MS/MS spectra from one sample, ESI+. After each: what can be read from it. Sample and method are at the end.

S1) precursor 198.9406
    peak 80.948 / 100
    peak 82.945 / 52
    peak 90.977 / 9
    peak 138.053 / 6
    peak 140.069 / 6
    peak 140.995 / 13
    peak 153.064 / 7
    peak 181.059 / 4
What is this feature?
Reads as inorganic or metal-containing ion. (p = 0.80). tR 0.2 min.

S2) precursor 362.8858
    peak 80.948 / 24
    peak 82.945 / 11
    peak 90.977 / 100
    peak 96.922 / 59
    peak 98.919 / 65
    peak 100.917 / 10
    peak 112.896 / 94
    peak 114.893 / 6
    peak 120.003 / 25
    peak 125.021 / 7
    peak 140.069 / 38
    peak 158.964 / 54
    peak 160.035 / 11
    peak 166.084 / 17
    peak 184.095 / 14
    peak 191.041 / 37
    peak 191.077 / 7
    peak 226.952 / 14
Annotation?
Reads as inorganic or metal-containing ion. (p = 0.80). tR 0.2 min.

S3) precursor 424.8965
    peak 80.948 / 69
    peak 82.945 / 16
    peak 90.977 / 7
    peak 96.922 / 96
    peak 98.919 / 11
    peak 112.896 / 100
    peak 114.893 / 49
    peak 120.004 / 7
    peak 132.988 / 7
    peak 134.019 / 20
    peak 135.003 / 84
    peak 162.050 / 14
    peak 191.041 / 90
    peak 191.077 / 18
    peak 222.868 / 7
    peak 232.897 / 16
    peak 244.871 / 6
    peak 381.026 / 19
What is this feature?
Reads as inorganic or metal-containing ion. (p = 0.80). tR 0.3 min.

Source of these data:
Source: Homo sapiens
Instrument: Q Exactive
Study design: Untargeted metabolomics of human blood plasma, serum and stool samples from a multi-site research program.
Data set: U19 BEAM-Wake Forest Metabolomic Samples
